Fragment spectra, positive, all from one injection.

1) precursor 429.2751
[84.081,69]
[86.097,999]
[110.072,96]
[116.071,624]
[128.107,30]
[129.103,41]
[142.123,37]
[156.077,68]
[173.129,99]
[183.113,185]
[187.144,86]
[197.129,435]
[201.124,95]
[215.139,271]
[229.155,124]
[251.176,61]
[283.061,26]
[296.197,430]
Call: Small ions: 156.077 C6H10N3O2+, 116.071 C5H10NO2+, 86.097 C5H12N+, 84.081 C5H10N+. Often a marker: 86.097 (leucine or isoleucine immonium); isomers are possible. Formula: undetermined. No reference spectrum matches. Retention time: 3.7 min.

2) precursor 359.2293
[84.081,91] = C5H10N+
[86.097,785] = C5H12N+
[116.071,134] = C5H10NO2+
[128.071,59] = C6H10NO2+
[132.102,67] = C6H14NO2+
[138.091,52] = C8H12NO+
[140.071,64] = C7H10NO2+
[141.102,115] = C7H13N2O+
[155.118,293] = C8H15N2O+
[166.086,55] = C9H12NO2+
[182.082,45] = C9H12NO3+
[183.113,239] = C9H15N2O2+
[200.092,50] = C9H14NO4+
[200.140,999] = C9H18N3O2+
[228.135,245] = C10H18N3O3+
[245.113,174] = C10H17N2O5+
[246.074,103]
[325.176,51]
Call: Tentatively Asn-Leu-Ile, CCC(C)C(NC(=O)C(CC(C)C)NC(=O)C(N)CC(N)=O)C(=O)O or a related isomer (C16H30N4O5, [M+H]+). Class: Polypeptides. Confidence 0.52. Retention time: 3.6 min.

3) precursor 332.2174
[86.097,275] = C5H12N+
[87.056,65] = C3H7N2O+
[105.066,22]
[128.107,69] = C7H14NO+
[132.102,48] = C6H14NO2+
[173.129,999] = C8H17N2O2+
[201.124,200] = C9H17N2O3+
[268.191,23]
Call: Tentatively Ser-Ile-Leu, CCC(C)C(NC(=O)C(N)CO)C(=O)NC(CC(C)C)C(=O)O or a related isomer (C15H29N3O5, [M+H]+). Class: Carboxylic acids and derivatives. Confidence 0.51. Retention time: 3.5 min.
Structure candidates for C15H29N3O5 [M+H]+, most likely first: Ser-Ile-Ile, CCC(C)C(NC(=O)C(NC(=O)C(N)CO)C(C)CC)C(=O)O 16%; Ser-Ile-Leu, CCC(C)C(NC(=O)C(N)CO)C(=O)NC(CC(C)C)C(=O)O 10%; Ser-Leu-Leu, CC(C)CC(NC(=O)C(CC(C)C)NC(=O)C(N)CO)C(=O)O 4%; Ser-Leu-Ile, CCC(C)C(NC(=O)C(CC(C)C)NC(=O)C(N)CO)C(=O)O 4%; something else 66%

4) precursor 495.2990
[84.081,92] = C5H10N+
[86.097,42] = C5H12N+
[98.097,32] = C6H12N+
[100.076,89] = C5H10NO+
[112.113,109] = C7H14N+
[129.139,33] = C7H17N2+
[155.118,93] = C8H15N2O+
[213.092,31] = C14H13O2+
[225.091,53] = C15H13O2+
[253.086,32] = C16H13O3+
[271.097,43] = C16H15O4+
[298.163,25] = C13H22N4O4+•
[350.176,31] = C22H24NO3+
[421.213,60] = C25H29N2O4+ loss of C3H10N2
[452.255,90] = C26H34N3O4+ loss of C2H5N
[466.271,210] = C27H36N3O4+ loss of CH3N
[478.272,86] = C28H36N3O4+ loss of NH3
[495.298,999] = precursor
Call: C28H39N4O4+; most likely C28H38N4O4 as [M+H]+. No structure assigned. This scan alone may not settle the call. Confidence 0.83. Retention time: 3.4 min.
Structure candidates for C28H38N4O4 [M+H]+, most likely first: O=C1CC2NCCCNCCCCN(CCCN1)C(=O)CCc1ccc(O)c(c1)Oc1ccc2cc1 (in silico) 15%; something else 85%

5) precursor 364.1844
[86.097,28]
[98.022,37]
[116.071,32]
[120.081,28]
[138.053,61] = C5H9NNaO2+
[195.074,788] = C7H12N2NaO3+
[221.129,21]
[237.121,359] = C10H18N2NaO3+
[267.132,25]
[267.168,68] = C12H24N2NaO3+ loss of C4H3NO2
[334.174,999] = C15H25N3NaO4+ loss of CH2O
[364.184,821] = precursor
Call: Best ion formula, uncertain: C16H27N3NaO5+. Confidence 0.66. Retention time: 3.5 min.

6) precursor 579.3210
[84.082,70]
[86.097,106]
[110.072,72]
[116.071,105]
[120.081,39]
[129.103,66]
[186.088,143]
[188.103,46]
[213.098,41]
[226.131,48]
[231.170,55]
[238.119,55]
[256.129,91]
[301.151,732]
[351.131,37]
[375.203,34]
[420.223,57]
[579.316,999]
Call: Small ions: 120.081 C8H10N+, 116.071 C5H10NO2+, 86.097 C5H12N+, 84.082 C5H10N+. Formula: undetermined. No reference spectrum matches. Retention time: 3.6 min.

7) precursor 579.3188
[84.081,169] = C5H10N+
[86.097,244] = C5H12N+
[110.072,168] = C5H8N3+
[116.071,137] = C5H10NO2+
[120.081,100] = C8H10N+
[129.103,145] = C6H13N2O+
[136.076,68] = C8H10NO+
[186.088,132] = C7H12N3O3+
[188.166,45] = C10H22NO2+
[231.172,43]
[238.118,58]
[256.130,88] = C11H18N3O4+
[258.206,49] = C14H28NO3+
[301.151,617] = C12H21N4O5+
[351.132,74]
[420.226,53] = C23H31N3NaO3+
[464.213,52]
[579.315,999] = precursor
Call: C30H44N4NaO6+; most likely C15H22N2O3 as [2M+Na]+. No structure assigned. Another ion of the same compound would help confirm this. Confidence 0.73. Retention time: 3.6 min.

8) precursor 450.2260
[86.097,260] = C5H12N+
[96.045,250] = C5H6NO+
[130.065,71] = C9H8N+
[164.107,538] = C10H14NO+
[166.123,74] = C10H16NO+
[182.118,90] = C10H16NO2+
[188.071,194] = C11H10NO2+
[200.128,610] = C10H18NO3+
[205.098,74] = C11H13N2O2+
[209.129,144] = C11H17N2O2+
[210.092,100] = C14H12NO+
[218.139,86] = C10H20NO4+
[283.108,225]
[378.182,129] = C22H24N3O3+ loss of H8O4
[396.192,999] = C22H26N3O4+ loss of 3 H2O
[414.203,111] = C22H28N3O5+ loss of 2 H2O
[432.213,96] = C22H30N3O6+ loss of H2O
[450.222,65] = precursor
Call: C22H32N3O7+; most likely C22H31N3O7 as [M+H]+. No structure assigned. Confidence 0.78. Retention time: 3.7 min.

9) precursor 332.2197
[86.097,249] = C5H12N+
[87.056,62] = C3H7N2O+
[105.066,21]
[128.107,69] = C7H14NO+
[132.102,31]
[173.129,999] = C8H17N2O2+
[201.124,192] = C9H17N2O3+
Call: Tentatively Ser-Ile-Leu, CCC(C)C(NC(=O)C(N)CO)C(=O)NC(CC(C)C)C(=O)O or a related isomer (C15H29N3O5, [M+H]+). Confidence 0.51. Retention time: 3.6 min.
Structure candidates for C15H29N3O5 [M+H]+, most likely first: Ser-Ile-Ile, CCC(C)C(NC(=O)C(NC(=O)C(N)CO)C(C)CC)C(=O)O 16%; Ser-Ile-Leu, CCC(C)C(NC(=O)C(N)CO)C(=O)NC(CC(C)C)C(=O)O 10%; Ser-Leu-Leu, CC(C)CC(NC(=O)C(CC(C)C)NC(=O)C(N)CO)C(=O)O 4%; Ser-Leu-Ile, CCC(C)C(NC(=O)C(CC(C)C)NC(=O)C(N)CO)C(=O)O 4%; something else 66%

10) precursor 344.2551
[86.097,999] = C5H12N+
[199.181,580] = C11H23N2O+
[227.176,202] = C12H23N2O2+
[231.171,75] = C11H23N2O3+
Call: Tentatively Leu-Ile-Val, CCC(C)C(NC(=O)C(N)CC(C)C)C(=O)NC(C(=O)O)C(C)C or a related isomer (C17H33N3O4, [M+H]+). Confidence 0.52. Retention time: 3.6 min.
Structure candidates for C17H33N3O4 [M+H]+, most likely first: Ile-Ile-Val, CCC(C)C(N)C(=O)NC(C(=O)NC(C(=O)O)C(C)C)C(C)CC 18%; Leu-Ile-Val, CCC(C)C(NC(=O)C(N)CC(C)C)C(=O)NC(C(=O)O)C(C)C 7%; Ile-Leu-Val, CCC(C)C(N)C(=O)NC(CC(C)C)C(=O)NC(C(=O)O)C(C)C 7%; Leu-Leu-Val, CC(C)CC(N)C(=O)NC(CC(C)C)C(=O)NC(C(=O)O)C(C)C 5%; something else 63%

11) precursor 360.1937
[86.097,310] = C5H12N+
[98.061,55] = C5H8NO+
[116.071,281] = C5H10NO2+
[120.081,551] = C8H10N+
[144.102,38]
[156.102,86] = C8H14NO2+
[174.077,51] = C7H12NO4+
[174.113,133] = C8H16NO3+
[183.113,38]
[201.124,95] = C9H17N2O3+
[213.124,999] = C10H17N2O3+
[217.134,652] = C13H17N2O+
[229.119,87] = C10H17N2O4+
[245.129,514] = C14H17N2O2+
[247.130,38]
[270.170,48]
[342.227,55]
[360.193,238] = precursor
Call: [M+H]+ of C19H25N3O4; probably Phe-Pro-Pro, NC(Cc1ccccc1)C(=O)N1CCCC1C(=O)N1CCCC1C(=O)O or a near isomer. Class: Polypeptides. Confidence 0.76. Retention time: 3.7 min.
Structure candidates for C19H25N3O4 [M+H]+, most likely first: Phe-Pro-Pro, NC(Cc1ccccc1)C(=O)N1CCCC1C(=O)N1CCCC1C(=O)O 76%; something else 24%

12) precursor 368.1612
[86.097,30]
[120.081,22]
[130.065,386] = C9H8N+
[132.081,253] = C9H10N+
[136.076,146] = C8H10NO+
[144.081,391] = C10H10N+
[159.092,999] = C10H11N2+
[160.076,33]
[162.055,139] = C9H8NO2+
[170.060,255] = C11H8NO+
[208.061,27]
[323.139,37]
[351.134,496] = C20H19N2O4+ loss of NH3
[368.164,29] = precursor
Call: [M+H]+ of C20H21N3O4; probably Tryptophyltyrosine, NC(Cc1c[nH]c2ccccc12)C(=O)NC(Cc1ccc(O)cc1)C(=O)O or a near isomer. Confidence 0.72. Retention time: 3.6 min.
Structure candidates for C20H21N3O4 [M+H]+, most likely first: Tryptophyltyrosine, NC(Cc1c[nH]c2ccccc12)C(=O)NC(Cc1ccc(O)cc1)C(=O)O 72%; YW dipeptide, NC(Cc1ccc(O)cc1)C(=O)NC(Cc1c[nH]c2ccccc12)C(=O)O 4%; something else 24%

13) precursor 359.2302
[84.082,51] = C5H10N+
[86.097,676] = C5H12N+
[87.056,43] = C3H7N2O+
[116.071,50] = C5H10NO2+
[132.102,69] = C6H14NO2+
[138.092,50] = C8H12NO+
[141.102,91] = C7H13N2O+
[155.118,225] = C8H15N2O+
[166.086,44] = C9H12NO2+
[183.113,261] = C9H15N2O2+
[200.140,999] = C9H18N3O2+
[209.107,69]
[228.135,226] = C10H18N3O3+
[245.186,46] = C12H25N2O3+
[255.113,171]
[279.171,31]
[295.202,34]
[325.176,62]
Call: Tentatively Asn-Leu-Ile, CCC(C)C(NC(=O)C(CC(C)C)NC(=O)C(N)CC(N)=O)C(=O)O or a related isomer (C16H30N4O5, [M+H]+). Confidence 0.52. Retention time: 3.7 min.

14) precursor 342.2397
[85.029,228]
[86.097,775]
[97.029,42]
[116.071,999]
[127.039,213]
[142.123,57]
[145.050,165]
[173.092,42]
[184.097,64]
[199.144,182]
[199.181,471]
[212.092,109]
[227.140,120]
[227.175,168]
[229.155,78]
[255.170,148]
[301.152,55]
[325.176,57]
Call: Small ions: 116.071 C5H10NO2+, 86.097 C5H12N+, 85.029 C4H5O2+. Often a marker: 86.097 (leucine or isoleucine immonium); isomers are possible. Formula candidates: C17H32N3O4+ 0.26. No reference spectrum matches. Retention time: 3.5 min.

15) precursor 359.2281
[84.081,45] = C5H10N+
[86.097,686] = C5H12N+
[87.056,34]
[116.071,73] = C5H10NO2+
[132.102,86] = C6H14NO2+
[141.102,126] = C7H13N2O+
[155.118,209] = C8H15N2O+
[159.092,44] = C10H11N2+
[170.060,44] = C11H8NO+
[182.081,57] = C9H12NO3+
[183.113,184] = C9H15N2O2+
[189.124,30]
[200.140,999] = C9H18N3O2+
[214.108,54] = C10H16NO4+
[228.135,203] = C10H18N3O3+
[255.170,28]
[325.176,41]
[341.171,58]
Call: Tentatively Asn-Leu-Ile, CCC(C)C(NC(=O)C(CC(C)C)NC(=O)C(N)CC(N)=O)C(=O)O or a related isomer (C16H30N4O5, [M+H]+). Confidence 0.52. Retention time: 3.5 min.

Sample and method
Organism: Mus musculus
Mass spectrometer: Q Exactive
Preparation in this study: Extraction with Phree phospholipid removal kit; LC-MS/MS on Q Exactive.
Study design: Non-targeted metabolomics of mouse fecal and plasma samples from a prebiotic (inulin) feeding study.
Sample metadata: material: feces; treatment: inulin prebiotic; extract: Phree phospholipid removal kit
Study: Plasma and Fecal Samples
